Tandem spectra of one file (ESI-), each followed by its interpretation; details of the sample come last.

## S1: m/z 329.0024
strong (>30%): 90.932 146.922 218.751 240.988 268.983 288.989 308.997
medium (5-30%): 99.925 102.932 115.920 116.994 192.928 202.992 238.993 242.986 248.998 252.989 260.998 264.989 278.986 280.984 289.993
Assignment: Neutral losses: HF to 308.997, C2H4O2 to 268.983. No confident formula. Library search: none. The spectrum may be mixed. Retention 6.6 min. CE 40.

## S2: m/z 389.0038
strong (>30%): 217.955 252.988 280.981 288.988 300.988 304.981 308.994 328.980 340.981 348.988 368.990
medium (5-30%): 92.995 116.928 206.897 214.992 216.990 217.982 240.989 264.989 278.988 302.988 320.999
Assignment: Reads as inorganic or metal-containing ion. This scan alone may not settle the call. Confidence 0.78. The spectrum may be mixed. Retention 6.6 min. CE 40.

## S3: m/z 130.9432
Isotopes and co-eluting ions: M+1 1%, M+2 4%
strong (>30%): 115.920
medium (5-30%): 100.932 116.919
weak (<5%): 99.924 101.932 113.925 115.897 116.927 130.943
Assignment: Reads as inorganic or metal-containing ion. Confidence 0.80. Retention 6.6 min. CE 40.

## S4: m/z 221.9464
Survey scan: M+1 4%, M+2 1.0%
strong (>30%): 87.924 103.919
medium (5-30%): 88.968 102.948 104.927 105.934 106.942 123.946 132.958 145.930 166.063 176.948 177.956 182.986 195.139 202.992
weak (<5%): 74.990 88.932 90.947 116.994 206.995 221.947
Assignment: Reads as inorganic or metal-containing ion. Confidence 0.80. Retention 6.6 min. CE 40.

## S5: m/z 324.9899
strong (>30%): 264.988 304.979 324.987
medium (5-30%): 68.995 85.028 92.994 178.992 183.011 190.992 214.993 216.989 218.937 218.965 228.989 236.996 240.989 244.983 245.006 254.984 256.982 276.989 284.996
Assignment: Reads as metal adduct ion. Confidence 0.73. The spectrum may be mixed. Retention 6.6 min. CE 40.

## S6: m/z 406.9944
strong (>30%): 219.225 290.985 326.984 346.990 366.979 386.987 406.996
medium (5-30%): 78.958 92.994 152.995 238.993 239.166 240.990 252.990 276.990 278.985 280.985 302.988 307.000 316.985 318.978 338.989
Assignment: Neutral losses: HF to 386.987. No confident formula. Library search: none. The spectrum may be mixed. Retention 6.6 min. CE 40.

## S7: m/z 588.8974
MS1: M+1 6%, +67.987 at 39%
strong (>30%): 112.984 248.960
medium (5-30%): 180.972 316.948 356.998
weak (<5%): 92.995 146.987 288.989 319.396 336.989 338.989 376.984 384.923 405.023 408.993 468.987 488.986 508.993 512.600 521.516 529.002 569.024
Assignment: Reads as inorganic or metal-containing ion. Confidence 0.80. Retention 6.6 min. CE 40.

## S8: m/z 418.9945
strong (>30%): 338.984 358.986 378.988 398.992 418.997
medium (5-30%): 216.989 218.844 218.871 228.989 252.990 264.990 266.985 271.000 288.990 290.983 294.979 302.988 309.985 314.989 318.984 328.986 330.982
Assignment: Reads as metal adduct ion. Confidence 0.58. The spectrum may be mixed. Retention 6.6 min. CE 40.

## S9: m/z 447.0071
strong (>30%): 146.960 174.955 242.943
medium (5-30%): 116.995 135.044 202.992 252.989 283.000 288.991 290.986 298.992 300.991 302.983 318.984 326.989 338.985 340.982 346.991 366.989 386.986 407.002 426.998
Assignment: No confident formula. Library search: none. The spectrum may be mixed. Retention 6.6 min. CE 40.

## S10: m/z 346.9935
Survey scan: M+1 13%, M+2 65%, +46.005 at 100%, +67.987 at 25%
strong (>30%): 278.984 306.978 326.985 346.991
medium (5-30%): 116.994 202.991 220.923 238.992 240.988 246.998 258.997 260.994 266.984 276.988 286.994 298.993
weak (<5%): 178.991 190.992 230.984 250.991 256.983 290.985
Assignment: Neutral losses: HF to 326.985. No confident formula. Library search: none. Retention 6.6 min. CE 40.

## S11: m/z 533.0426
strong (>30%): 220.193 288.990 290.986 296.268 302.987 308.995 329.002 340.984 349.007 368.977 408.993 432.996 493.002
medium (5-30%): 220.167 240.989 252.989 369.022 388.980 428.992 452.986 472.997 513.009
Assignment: No confident formula. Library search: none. The spectrum may be mixed. Retention 6.6 min. CE 40.

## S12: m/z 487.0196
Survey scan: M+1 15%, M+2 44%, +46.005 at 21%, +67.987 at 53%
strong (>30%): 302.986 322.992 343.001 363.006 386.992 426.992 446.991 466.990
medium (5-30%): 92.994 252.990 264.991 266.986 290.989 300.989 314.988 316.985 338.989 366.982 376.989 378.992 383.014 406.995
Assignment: Reads as metal adduct ion. Confidence 0.50. Retention 6.6 min. CE 40.

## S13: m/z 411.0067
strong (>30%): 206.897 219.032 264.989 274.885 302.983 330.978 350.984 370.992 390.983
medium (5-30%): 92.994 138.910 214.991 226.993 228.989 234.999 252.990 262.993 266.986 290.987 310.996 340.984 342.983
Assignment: Neutral losses: C2H4O2 to 350.984. No confident formula. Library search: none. The spectrum may be mixed. Retention 6.6 min. CE 40.

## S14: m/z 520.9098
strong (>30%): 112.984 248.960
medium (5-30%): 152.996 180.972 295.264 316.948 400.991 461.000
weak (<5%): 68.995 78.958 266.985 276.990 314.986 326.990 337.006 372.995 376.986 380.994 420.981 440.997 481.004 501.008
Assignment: Reads as inorganic or metal-containing ion. Confidence 0.80. The spectrum may be mixed. Retention 6.7 min. CE 40.

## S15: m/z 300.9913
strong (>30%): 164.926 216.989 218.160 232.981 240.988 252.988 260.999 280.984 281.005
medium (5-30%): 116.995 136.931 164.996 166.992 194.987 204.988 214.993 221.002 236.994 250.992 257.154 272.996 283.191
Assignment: Neutral losses: HF to 280.984, CH4S to 252.988. Formula candidates: C10H6FN2O6S- 0.42. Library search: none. The spectrum may be mixed. Retention 6.7 min. CE 40.

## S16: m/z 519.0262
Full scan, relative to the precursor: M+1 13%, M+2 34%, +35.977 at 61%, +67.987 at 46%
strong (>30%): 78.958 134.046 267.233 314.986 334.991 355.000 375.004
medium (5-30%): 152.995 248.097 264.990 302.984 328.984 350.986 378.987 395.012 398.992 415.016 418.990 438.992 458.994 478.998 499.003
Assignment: Formula candidates: C22H16ClN2O9S- 0.08. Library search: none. Retention 6.7 min. CE 40.

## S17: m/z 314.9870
strong (>30%): 266.985 294.976 314.984 [precursor]
medium (5-30%): 110.975 178.992 216.989 226.992 228.989 244.982 246.999 [C8H2F7O- (loss of CHNaO2)] 254.987 264.990 [C8H3F5NaO3- (loss of CF2)] 274.992
weak (<5%): 140.995 150.954 154.991 178.947 178.963 179.009 200.880 210.999 220.043
Assignment: C9H3F7NaO3-; most likely C8H3F7O as [M-H+HCOONa]-. No structure assigned. This ion alone may not settle the call. Confidence 0.82. The spectrum may be mixed. Retention 6.7 min. CE 40.

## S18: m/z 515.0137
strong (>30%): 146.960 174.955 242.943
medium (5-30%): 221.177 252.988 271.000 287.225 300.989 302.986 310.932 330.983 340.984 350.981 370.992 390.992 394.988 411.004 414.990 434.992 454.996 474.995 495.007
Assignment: Reads as inorganic or metal-containing ion. This scan alone may not settle the call. Confidence 0.78. The spectrum may be mixed. Retention 6.7 min. CE 40.

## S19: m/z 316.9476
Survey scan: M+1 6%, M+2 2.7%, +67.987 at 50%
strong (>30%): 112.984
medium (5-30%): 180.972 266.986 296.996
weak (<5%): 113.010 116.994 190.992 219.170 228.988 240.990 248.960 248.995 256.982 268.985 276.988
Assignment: Reads as inorganic or metal-containing ion. Confidence 0.80. Retention 6.7 min. CE 40.

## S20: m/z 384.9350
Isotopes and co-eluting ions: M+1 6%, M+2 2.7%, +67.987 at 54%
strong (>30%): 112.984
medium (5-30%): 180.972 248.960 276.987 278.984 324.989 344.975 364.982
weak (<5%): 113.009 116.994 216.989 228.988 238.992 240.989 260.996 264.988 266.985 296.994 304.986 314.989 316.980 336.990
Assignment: Probably not a sample metabolite as such: salt cluster ion, C6O6F9Na2-. Confidence 0.96. Retention 6.7 min. CE 40.

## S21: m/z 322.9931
strong (>30%): 216.989 [C7H3F2N2O2S- (loss of C4HF3)] 282.976 302.983 [C11H3F4N2O2S- (loss of HF)] 322.990 [precursor]
medium (5-30%): 92.994 116.994 [C5F3-] 166.990 178.990 198.996 214.992 219.265 228.988 [C8H3F2N2O2S- (loss of C3HF3)] 234.996 242.985 252.987 254.983 256.982 [C7H2F5N2OS- (loss of C4H2O)] 262.993 266.983 277.059 305.173 305.210
Assignment: Tentative composition C11H4F5N2O2S-. Confidence 0.64. The spectrum may be mixed. Retention 6.7 min. CE 40.

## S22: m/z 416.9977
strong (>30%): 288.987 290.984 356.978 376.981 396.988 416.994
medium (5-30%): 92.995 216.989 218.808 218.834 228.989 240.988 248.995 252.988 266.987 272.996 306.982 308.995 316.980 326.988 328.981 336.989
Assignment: Neutral losses: HF to 396.988, C2H4O2 to 356.978. No confident formula. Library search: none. The spectrum may be mixed. Retention 6.7 min. CE 40.

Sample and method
Organism: Edwardsiella tarda
Mass spectrometer: Agilent 6470A
Preparation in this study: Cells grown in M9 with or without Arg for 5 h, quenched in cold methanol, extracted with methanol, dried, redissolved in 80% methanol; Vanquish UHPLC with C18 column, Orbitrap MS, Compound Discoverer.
Sample: treatment: exogenous L-arginine; material: Bacterial cells; medium: M9 minimal medium; strain: ATCC 15947; time: 5 h
Project: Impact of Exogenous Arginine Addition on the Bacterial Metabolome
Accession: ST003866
